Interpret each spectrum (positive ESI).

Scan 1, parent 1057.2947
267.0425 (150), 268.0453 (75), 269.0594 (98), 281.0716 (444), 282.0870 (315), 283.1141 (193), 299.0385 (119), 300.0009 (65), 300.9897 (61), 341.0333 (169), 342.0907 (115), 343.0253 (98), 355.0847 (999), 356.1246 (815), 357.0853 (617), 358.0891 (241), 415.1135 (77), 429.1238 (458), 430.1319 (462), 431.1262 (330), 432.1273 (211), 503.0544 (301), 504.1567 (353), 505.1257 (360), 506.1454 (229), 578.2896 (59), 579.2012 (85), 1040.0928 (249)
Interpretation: Likely siloxane background ion. A better scan would help confirm this. RT 25.2 min.

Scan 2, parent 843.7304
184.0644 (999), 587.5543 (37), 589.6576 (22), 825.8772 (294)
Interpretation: Tentatively the lipid SM 44:1;O2 (C49H99N2O6P, [M+H]+). A better scan would help confirm this. RT 25.3 min.

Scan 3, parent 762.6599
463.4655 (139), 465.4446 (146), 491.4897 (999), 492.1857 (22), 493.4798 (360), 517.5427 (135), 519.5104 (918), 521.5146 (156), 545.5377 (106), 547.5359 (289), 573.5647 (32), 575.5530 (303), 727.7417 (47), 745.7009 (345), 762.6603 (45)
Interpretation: Ion formula C47H88NO6+; adduct and structure open. A better scan would help confirm this. RT 25.7 min.

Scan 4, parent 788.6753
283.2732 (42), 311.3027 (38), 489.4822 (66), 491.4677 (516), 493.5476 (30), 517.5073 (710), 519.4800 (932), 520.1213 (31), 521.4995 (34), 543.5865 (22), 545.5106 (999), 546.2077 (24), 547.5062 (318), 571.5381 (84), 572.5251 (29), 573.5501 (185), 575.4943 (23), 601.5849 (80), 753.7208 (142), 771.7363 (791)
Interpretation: Best ion formula, uncertain: C49H90NO6+. A better scan would help confirm this. RT 25.7 min.

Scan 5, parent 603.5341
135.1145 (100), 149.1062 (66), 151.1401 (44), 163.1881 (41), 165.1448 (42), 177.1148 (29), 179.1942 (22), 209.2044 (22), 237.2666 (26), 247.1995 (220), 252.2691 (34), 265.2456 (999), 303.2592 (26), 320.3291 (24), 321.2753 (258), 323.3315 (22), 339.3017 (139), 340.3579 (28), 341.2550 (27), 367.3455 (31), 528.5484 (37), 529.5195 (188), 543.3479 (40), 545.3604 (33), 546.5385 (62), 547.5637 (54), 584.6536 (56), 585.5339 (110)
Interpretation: Ion formula C39H71O4+; adduct and structure open. A better scan would help confirm this. RT 25.8 min.

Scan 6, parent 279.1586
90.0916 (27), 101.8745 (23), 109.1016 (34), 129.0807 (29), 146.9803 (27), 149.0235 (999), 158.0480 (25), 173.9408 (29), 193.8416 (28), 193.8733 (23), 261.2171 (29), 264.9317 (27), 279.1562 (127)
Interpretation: Ion C16H23O4+, likely [M+H]+ of C16H22O4; structure open. A better scan would help confirm this. RT 26.1 min.
Chance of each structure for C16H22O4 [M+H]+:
  Dibutyl phthalate, CCCCOC(=O)c1ccccc1C(=O)OCCCC, p=0.42
  Diisobutyl phthalate, CC(C)COC(=O)c1ccccc1C(=O)OCC(C)C, p=0.06
  Octyl hydrogen phthalate, CCCCCCCCOC(=O)c1ccccc1C(=O)O, p=0.04
  not listed, p=0.48
Peak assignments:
  149.0235: C8H5O3+ (C8H18O lost)
  279.1562: precursor

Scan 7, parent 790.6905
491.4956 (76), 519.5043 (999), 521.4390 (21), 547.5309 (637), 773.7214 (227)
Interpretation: Best ion formula, uncertain: C49H92NO6+. A better scan would help confirm this. RT 26.1 min.

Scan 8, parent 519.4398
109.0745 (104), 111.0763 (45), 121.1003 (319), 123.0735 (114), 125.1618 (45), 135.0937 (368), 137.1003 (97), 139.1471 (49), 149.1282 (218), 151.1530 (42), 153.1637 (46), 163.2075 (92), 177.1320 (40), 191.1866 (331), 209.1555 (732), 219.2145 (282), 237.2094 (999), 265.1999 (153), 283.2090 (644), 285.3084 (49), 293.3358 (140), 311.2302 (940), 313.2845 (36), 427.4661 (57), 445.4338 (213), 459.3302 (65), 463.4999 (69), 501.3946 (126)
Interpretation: Ion formula C33H59O4+; adduct and structure open. A better scan would help confirm this. RT 26.1 min.

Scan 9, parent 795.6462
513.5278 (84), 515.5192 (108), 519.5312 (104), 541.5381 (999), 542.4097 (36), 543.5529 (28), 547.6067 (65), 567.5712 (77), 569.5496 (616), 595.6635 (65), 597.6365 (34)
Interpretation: Ion formula C49H88NaO6+; adduct and structure open. A better scan would help confirm this. RT 26.2 min.

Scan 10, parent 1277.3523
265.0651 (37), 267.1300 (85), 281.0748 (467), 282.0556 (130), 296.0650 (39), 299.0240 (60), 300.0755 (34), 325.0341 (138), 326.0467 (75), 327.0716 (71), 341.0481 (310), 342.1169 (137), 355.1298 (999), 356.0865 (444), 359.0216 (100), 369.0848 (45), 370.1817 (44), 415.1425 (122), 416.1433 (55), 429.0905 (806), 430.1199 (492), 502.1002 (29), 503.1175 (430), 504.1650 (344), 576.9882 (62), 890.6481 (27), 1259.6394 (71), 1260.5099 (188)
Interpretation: Likely siloxane background ion. A better scan would help confirm this. RT 26.3 min.

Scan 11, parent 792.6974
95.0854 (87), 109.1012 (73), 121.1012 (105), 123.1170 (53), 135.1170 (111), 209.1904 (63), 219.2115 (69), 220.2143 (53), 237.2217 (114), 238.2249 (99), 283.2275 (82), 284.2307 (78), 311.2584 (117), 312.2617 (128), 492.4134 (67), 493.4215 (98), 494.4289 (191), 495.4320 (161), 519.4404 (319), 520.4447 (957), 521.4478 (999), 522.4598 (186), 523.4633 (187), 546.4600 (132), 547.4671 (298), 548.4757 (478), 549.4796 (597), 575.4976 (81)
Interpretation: Best ion formula, uncertain: C49H92NO6+. The selected precursor is its M+2 isotope peak. RT 26.3 min.

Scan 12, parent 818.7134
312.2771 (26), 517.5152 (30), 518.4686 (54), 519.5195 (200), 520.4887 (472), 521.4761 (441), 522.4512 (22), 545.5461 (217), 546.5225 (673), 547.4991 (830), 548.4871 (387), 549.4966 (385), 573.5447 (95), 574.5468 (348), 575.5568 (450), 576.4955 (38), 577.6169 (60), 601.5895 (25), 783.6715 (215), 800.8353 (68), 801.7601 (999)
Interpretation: Best ion formula, uncertain: C51H94NO6+. The selected precursor is its M+2 isotope peak. RT 26.3 min.

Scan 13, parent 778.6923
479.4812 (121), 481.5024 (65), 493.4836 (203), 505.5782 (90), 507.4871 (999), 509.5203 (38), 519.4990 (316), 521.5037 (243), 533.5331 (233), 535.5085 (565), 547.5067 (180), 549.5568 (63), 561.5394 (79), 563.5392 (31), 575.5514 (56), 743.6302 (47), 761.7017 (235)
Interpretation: Ion formula C48H92NO6+; adduct and structure open. A better scan would help confirm this. RT 26.4 min.

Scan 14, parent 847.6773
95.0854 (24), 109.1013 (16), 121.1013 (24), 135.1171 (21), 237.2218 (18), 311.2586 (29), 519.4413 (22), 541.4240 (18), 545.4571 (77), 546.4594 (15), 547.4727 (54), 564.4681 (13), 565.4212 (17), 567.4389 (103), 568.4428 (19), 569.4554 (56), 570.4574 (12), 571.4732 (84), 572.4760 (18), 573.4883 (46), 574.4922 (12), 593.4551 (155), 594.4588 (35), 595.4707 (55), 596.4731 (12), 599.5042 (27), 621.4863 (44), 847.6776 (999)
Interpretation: Ion C53H92NaO6+, likely [M+Na]+ of C53H92O6; structure open. RT 26.5 min.
Peak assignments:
  95.0854: C7H11+
  109.1013: C8H13+
  121.1013: C9H13+
  135.1171: C10H15+
  237.2218: C16H29O+
  311.2586: C19H35O3+
  519.4413: C33H59O4+
  545.4571: C35H61O4+
  547.4727: C35H63O4+
  565.4212: C35H58NaO4+
  571.4732: C37H63O4+
  573.4883: C37H65O4+
  599.5042: C39H67O4+
  847.6776: precursor

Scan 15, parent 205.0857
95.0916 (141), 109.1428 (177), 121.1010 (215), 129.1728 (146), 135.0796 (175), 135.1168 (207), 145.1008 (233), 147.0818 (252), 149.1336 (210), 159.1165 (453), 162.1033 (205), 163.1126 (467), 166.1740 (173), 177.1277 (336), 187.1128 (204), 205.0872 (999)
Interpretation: Best ion formula, uncertain: C12H13O3+. The call may need more than this one scan. RT 26.5 min.

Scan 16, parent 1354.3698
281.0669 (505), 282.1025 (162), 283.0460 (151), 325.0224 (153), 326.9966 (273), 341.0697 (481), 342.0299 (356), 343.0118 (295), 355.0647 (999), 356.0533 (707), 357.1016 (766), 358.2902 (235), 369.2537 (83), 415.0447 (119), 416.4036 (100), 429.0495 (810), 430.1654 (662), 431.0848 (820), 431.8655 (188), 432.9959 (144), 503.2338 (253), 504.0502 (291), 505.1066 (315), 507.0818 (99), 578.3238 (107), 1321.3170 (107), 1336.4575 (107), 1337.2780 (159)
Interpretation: Likely siloxane background ion. A better scan would help confirm this. RT 26.6 min.

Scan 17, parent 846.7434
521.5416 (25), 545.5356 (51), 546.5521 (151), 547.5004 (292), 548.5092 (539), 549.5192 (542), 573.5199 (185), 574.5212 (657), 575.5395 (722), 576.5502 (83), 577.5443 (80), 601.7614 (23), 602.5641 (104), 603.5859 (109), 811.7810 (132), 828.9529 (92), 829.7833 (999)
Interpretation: Best ion formula, uncertain: C53H98NO6+. The selected precursor is its M+2 isotope peak. RT 26.8 min.

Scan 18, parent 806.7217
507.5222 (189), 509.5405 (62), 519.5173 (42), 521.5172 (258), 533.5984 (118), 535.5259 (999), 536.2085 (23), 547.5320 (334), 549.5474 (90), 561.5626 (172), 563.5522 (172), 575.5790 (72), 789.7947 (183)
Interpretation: Best ion formula, uncertain: C50H96NO6+. A better scan would help confirm this. RT 27.0 min.

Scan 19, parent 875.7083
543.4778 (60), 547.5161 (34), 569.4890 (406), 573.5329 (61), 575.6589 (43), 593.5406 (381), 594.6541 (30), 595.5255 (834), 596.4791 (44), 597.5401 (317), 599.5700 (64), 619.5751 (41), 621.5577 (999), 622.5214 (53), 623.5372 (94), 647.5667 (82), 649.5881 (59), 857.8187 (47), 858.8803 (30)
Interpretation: Best ion formula, uncertain: C55H96NaO6+. RT 27.0 min.
Peak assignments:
  543.4778: C36H63O3+
  569.4890: C36H66NaO3+
  595.5255: C35H72NaO5+
  621.5577: C41H74NaO2+
  623.5372: C40H72NaO3+
  649.5881: C43H78NaO2+

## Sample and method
Source: Homo sapiens
MS platform: LTQ Orbitrap Velos
Material: hepatocarcinoma cell line cells
Method: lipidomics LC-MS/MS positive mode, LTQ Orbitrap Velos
Treatment: mock infection (no virus)
Time: 72 h
Extract: chloroform/methanol lipid phase (MPLEx)
Project: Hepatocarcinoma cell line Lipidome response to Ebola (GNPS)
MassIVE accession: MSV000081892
